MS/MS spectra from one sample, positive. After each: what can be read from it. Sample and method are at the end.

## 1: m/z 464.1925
(245.0800, 999)
(149.0608, 455) = C9H9O2+
(223.0971, 347) = C12H15O4+
(149.0243, 334) = C8H5O3+
(341.1010, 293)
(237.0769, 274) = C12H13O5+
(193.0870, 184) = C11H13O3+
(177.0574, 174) = C10H9O3+
(89.0615, 109) = C4H9O2+
(150.0629, 61)
(429.2571, 61)
(105.0343, 61) = C7H5O+
(178.0547, 59)
(281.1039, 56) = C14H17O6+
(246.0860, 54)
(227.1284, 48) = C12H19O4+
(430.2591, 47)
(238.0828, 41)
(254.1503, 39)
(241.1427, 38)
(171.1044, 37)
(307.6931, 35)
(167.0384, 35)
(447.1671, 35)
(151.1068, 33)
(286.1091, 33)
(237.1115, 33)
(106.0376, 32)
Which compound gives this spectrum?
Ion C23H30NO9+, likely [M+NH4]+ of C23H26O9; structure open. Likely class: Benzene and substituted derivatives. This scan alone may not settle the call. (p = 0.89). Elutes at 277 s.
Possible structures for C23H26O9 [M+NH4]+ (probability): O=C(OCCOCCOC(=O)c1ccccc1C(=O)OCCOCCO)c1ccccc1 (in silico) 18%; other 82%

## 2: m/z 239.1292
(163.0770, 999) = C10H11O2+ (C3H8O2 lost)
(105.0346, 508) = C7H5O+
(164.0806, 183)
(106.0381, 137)
(117.0923, 99) = C6H13O2+
(149.0288, 66)
(105.0562, 60) = C4H9O3+
(167.1161, 58)
(234.2856, 58)
(162.9370, 58)
(85.1056, 57)
(183.0874, 54)
(221.1869, 51)
(179.1427, 50)
(178.1320, 49)
(97.0664, 47) = C6H9O+
(177.0535, 46)
(181.1265, 46)
(121.0655, 45) = C8H9O+
(219.0987, 45)
(177.0882, 44)
(221.1573, 44)
(183.1062, 43)
(239.1279, 43) = precursor
(161.8376, 43)
(196.1364, 43)
(156.9615, 42)
(184.1648, 41)
What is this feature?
Ion C13H19O4+, likely [M+H]+ of C13H18O4; structure open. This scan alone may not settle the call. (p = 0.88). Elutes at 278 s.
Possible structures for C13H18O4 [M+H]+ (probability): 1-(2-hydroxypropoxy)propan-2-yl benzoate, CC(O)COCC(C)OC(=O)c1ccccc1 31%; 1-(1-hydroxypropan-2-yloxy)propan-2-yl benzoate, CC(CO)OCC(C)OC(=O)c1ccccc1 9%; other 60%

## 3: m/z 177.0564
(149.0254, 999) = C8H5O3+ (C2H4 lost)
(177.0576, 186) = precursor
(150.0292, 126)
(122.0431, 37)
(167.0393, 31)
(81.9627, 27)
(126.0368, 26)
(119.0486, 26)
(121.0310, 26)
(174.1039, 26)
(141.0949, 25)
(159.1131, 24)
(158.9577, 23)
(81.8961, 22)
What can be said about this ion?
Composition C10H9O3+; not identified further. This scan alone may not settle the call. (p = 0.98). Elutes at 280 s.
Possible structures for C10H10O4 [M+H-H2O]+ (probability): Monoethyl phthalate, CCOC(=O)c1ccccc1C(=O)O 32%; other 68%

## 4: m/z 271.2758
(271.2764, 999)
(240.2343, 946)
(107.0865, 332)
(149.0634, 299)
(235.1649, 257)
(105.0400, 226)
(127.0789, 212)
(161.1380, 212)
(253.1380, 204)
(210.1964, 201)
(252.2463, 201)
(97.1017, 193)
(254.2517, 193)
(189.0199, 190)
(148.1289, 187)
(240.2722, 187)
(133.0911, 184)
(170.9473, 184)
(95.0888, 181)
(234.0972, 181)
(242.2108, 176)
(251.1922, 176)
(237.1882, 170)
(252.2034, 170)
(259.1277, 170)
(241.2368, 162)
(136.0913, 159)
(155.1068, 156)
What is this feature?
Best ion formula, uncertain: C16H35N2O+. This scan alone may not settle the call. Some main peaks are unassigned, so the spectrum may be mixed. Elutes at 281 s.

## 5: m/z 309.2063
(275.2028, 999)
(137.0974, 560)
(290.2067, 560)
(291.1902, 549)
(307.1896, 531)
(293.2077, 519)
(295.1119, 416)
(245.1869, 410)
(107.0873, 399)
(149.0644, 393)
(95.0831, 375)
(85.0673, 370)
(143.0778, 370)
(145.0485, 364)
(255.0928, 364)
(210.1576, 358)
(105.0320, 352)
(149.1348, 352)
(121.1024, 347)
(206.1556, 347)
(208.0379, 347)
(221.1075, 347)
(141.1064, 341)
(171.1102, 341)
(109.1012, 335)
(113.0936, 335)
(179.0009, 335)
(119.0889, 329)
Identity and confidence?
Best ion formula, uncertain: C18H29O4+. This scan alone may not settle the call. Some main peaks are unassigned, so the spectrum may be mixed. Elutes at 282 s.

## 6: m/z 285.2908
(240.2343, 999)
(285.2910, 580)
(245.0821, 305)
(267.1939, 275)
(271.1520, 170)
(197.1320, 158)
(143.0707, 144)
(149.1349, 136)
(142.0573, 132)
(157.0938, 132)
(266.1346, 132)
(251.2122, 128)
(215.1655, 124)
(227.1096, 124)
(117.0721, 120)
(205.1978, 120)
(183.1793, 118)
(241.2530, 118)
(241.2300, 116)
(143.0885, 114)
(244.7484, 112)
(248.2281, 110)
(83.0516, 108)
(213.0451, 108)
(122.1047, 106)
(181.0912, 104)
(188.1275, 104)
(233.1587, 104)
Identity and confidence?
Best ion formula, uncertain: C17H37N2O+. This scan alone may not settle the call. Some main peaks are unassigned, so the spectrum may be mixed. Elutes at 283 s.

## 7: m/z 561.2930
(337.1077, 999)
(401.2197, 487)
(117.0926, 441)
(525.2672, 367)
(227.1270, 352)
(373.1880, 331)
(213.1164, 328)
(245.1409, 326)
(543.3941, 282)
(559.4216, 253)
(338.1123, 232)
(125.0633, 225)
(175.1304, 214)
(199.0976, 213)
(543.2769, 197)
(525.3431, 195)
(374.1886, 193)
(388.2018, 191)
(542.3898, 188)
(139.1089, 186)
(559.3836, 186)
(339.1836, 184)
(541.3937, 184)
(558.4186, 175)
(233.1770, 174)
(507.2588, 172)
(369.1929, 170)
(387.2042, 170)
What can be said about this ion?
Neutral losses: 3 H2O to 507.2588. Elutes at 284 s.

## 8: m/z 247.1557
(145.0885, 999) = C7H13O3+
(89.0248, 587) = C3H5O3+
(201.1499, 153) = C11H21O3+ (CH2O2 lost)
(117.0197, 115) = C4H5O4+
(191.0927, 112) = C8H15O5+ (C4H8 lost)
(146.0926, 108)
(135.0323, 95)
(99.0136, 56)
(202.0860, 53)
(239.0966, 53)
(141.8251, 51)
(147.1261, 49)
(110.9790, 48)
(173.0855, 48)
(126.0057, 47)
(105.0463, 46)
(207.1701, 44)
(213.1263, 43)
(190.0409, 43)
(193.1292, 43)
(245.0791, 43)
(223.0656, 42)
(150.0271, 41)
(201.1235, 40)
(202.1523, 39)
(211.1460, 38)
(247.1582, 37) = precursor
(189.0420, 34)
What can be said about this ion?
Best ion formula, uncertain: C12H23O5+. This scan alone may not settle the call. (p = 0.80). Elutes at 286 s.
Possible structures for C12H22O5 [M+H]+ (probability): butyl 2-(2-butoxy-2-oxoethoxy)acetate, CCCCOC(=O)COCC(=O)OCCCC 11%; dibutyl (s)-malate, CCCCOC(=O)CC(O)C(=O)OCCCC 5%; other 84%

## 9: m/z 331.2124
(149.0615, 999) = C9H9O2+
(105.0345, 136) = C7H5O+
(171.1046, 120) = C9H15O3+
(150.0650, 82)
(189.1143, 77) = C9H17O4+
(277.2203, 69)
(313.2027, 62) = C17H29O5+ (H2O lost)
(295.2291, 51)
(125.0975, 48) = C8H13O+
(313.2437, 47)
(315.1189, 39)
(109.1013, 37)
(137.0972, 34)
(269.2144, 28)
(143.1097, 28)
(314.2153, 28)
(329.6585, 28)
(87.0051, 27)
(167.1072, 27)
(81.0691, 26)
(312.2996, 26)
(111.0817, 25)
(108.0915, 24)
(165.1268, 24)
(154.1331, 24)
(151.0026, 24)
(315.1833, 24)
(83.0860, 23)
What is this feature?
Best ion formula, uncertain: C17H31O6+. This scan alone may not settle the call. (p = 0.68). Elutes at 286 s.

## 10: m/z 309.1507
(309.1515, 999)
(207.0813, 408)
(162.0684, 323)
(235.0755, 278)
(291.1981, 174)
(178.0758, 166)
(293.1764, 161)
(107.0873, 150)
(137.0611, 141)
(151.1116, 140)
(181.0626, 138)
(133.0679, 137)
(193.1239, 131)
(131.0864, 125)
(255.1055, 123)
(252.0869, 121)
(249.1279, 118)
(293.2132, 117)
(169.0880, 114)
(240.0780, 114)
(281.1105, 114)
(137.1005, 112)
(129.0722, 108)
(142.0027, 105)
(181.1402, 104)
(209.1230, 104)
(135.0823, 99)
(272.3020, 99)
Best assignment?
Best ion formula, uncertain: C20H21O3+. Elutes at 287 s.

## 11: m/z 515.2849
(269.1385, 999)
(270.1407, 206)
(513.2878, 118)
(267.1579, 86) = C13H24NaO4+
(463.3038, 85)
(499.2874, 82)
(513.3165, 79)
(345.2071, 78) = C21H29O4+
(291.1680, 74)
(197.1323, 73)
(479.3340, 72)
(253.1498, 72)
(269.1850, 67)
(125.0961, 66)
(233.0812, 64)
(145.1039, 60) = C11H13+
(146.0681, 58)
(134.1024, 57)
(216.1057, 57)
(391.1811, 56)
(89.0568, 55)
(154.9117, 55)
(307.1924, 54) = C16H28NaO4+
(155.1079, 53) = C9H15O2+
(126.0684, 52)
(225.0775, 52)
(350.1924, 52)
(179.0411, 51)
Best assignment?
[2M+Na]+ of C12H22O5, probably dibutyl (s)-malate, CCCCOC(=O)CC(O)C(=O)OCCCC. Another ion of the same compound would help confirm this. (p = 0.70). Elutes at 290 s.

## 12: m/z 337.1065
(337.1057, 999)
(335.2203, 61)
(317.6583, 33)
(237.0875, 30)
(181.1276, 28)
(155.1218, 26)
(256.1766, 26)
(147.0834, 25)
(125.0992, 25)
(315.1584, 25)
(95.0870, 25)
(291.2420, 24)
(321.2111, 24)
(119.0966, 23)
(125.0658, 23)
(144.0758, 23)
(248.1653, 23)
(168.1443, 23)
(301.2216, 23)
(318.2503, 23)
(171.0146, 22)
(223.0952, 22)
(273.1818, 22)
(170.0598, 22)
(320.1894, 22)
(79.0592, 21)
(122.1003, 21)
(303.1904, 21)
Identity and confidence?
Best ion formula, uncertain: C18H18NaO5+. Another ion of the same compound would help confirm this. Elutes at 293 s.

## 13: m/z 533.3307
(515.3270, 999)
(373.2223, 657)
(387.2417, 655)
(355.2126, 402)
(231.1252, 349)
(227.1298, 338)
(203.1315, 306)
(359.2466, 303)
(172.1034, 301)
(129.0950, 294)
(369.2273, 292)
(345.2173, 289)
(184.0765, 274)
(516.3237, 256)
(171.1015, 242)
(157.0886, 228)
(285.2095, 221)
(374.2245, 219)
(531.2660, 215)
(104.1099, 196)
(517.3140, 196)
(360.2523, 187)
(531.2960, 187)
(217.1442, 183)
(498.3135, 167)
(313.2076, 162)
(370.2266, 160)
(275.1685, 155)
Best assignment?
No annotation. Elutes at 294 s.

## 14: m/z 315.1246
(149.0614, 999) = C9H9O2+
(280.2646, 198)
(105.0355, 128) = C7H5O+
(150.0648, 114)
(250.2568, 88)
(95.0877, 53) = C7H11+
(193.1225, 43)
(297.2079, 39)
(142.1212, 39)
(298.2751, 37)
(173.1481, 34)
(151.0632, 32)
(85.1040, 31)
(135.1201, 28)
(113.0610, 27)
(145.0486, 27)
(160.9920, 27)
(281.2742, 27)
(278.2495, 26)
(279.1964, 25)
(219.1698, 24)
(262.2539, 24)
(256.1226, 24)
(270.2166, 23)
(245.0657, 23)
(280.3147, 22)
(268.1759, 22)
(171.0947, 21)
Best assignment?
Best ion formula, uncertain: C18H19O5+. (p = 0.57). Elutes at 294 s.
Possible structures for C18H18O5 [M+H]+ (probability): Diethylene glycol dibenzoate, O=C(OCCOCCOC(=O)c1ccccc1)c1ccccc1 43%; other 57%

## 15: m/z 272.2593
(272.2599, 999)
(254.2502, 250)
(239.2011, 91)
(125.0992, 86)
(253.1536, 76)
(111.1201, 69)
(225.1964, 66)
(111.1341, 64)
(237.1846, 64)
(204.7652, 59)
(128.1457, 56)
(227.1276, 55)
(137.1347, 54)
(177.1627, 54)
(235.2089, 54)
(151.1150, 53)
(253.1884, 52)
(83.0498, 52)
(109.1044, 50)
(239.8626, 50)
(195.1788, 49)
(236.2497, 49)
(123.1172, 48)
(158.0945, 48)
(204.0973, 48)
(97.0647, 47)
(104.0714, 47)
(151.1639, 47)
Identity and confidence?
Best ion formula, uncertain: C16H34NO2+. Elutes at 295 s.

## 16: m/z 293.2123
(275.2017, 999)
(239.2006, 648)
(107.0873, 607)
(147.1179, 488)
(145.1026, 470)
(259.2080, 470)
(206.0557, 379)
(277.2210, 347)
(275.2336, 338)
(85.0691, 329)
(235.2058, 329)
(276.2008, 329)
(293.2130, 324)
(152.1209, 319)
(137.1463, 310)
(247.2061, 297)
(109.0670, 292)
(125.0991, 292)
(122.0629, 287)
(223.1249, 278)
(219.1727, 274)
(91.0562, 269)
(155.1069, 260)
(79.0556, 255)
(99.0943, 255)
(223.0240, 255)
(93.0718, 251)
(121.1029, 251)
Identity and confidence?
Composition C18H29O3+; not identified further. Elutes at 296 s.

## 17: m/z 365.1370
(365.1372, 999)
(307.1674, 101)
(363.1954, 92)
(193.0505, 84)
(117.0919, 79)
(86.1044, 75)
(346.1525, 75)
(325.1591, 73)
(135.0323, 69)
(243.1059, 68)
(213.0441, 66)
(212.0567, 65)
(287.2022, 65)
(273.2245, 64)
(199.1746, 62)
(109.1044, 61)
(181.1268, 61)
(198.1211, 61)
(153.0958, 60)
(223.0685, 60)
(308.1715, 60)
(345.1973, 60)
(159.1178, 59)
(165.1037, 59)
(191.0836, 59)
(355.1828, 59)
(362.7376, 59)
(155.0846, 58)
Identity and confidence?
Composition C20H22NaO5+; not identified further. Another ion of the same compound would help confirm this. Elutes at 299 s.

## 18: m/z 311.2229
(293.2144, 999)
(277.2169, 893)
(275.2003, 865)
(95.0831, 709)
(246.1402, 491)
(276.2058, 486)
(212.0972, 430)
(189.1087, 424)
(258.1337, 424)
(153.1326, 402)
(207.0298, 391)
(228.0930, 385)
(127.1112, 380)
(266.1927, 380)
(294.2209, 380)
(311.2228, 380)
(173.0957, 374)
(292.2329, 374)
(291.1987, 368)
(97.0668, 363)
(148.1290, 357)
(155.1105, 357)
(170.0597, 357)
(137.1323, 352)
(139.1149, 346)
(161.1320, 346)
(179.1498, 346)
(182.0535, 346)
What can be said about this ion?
Best ion formula, uncertain: C18H31O4+. Some main peaks are unassigned, so the spectrum may be mixed. Elutes at 302 s.

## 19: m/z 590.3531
(227.1311, 999) = C12H19O4+
(555.3183, 661) = C29H47O10+ (H2O + NH3 lost)
(171.1033, 630) = C9H15O3+
(337.1053, 531)
(573.3292, 510) = C29H49O11+ (NH3 lost)
(401.2062, 458) = C16H33O11+
(587.3083, 455)
(571.3387, 444)
(187.0968, 427) = C9H15O4+
(245.1368, 382) = C19H17+
(569.3029, 344)
(588.3301, 334)
(537.3496, 307)
(385.2245, 296) = C20H33O7+
(353.2001, 293) = C19H29O6+
(235.1598, 289)
(369.2323, 276) = C20H33O6+
(383.2032, 262)
(397.2204, 258)
(145.1058, 255)
(411.2404, 255) = C22H35O7+
(213.0563, 251) = C13H9O3+
(387.2444, 251) = C20H35O7+
(494.1346, 251)
(97.0312, 241)
(169.0449, 241)
(567.7563, 241)
(279.1889, 238)
What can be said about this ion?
Best ion formula, uncertain: C29H52NO11+. This scan alone may not settle the call. (p = 0.73). Elutes at 304 s.

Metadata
Source: Homo sapiens
Acquired on: maXis
Preparation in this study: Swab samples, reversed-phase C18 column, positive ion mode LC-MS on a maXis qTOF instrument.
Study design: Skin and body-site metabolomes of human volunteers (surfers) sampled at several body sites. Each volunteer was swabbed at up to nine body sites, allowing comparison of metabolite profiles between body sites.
Method: C18 column, positive mode, maXis
Material: skin swab, foot
Title: Surferbiome Morocco
Accession: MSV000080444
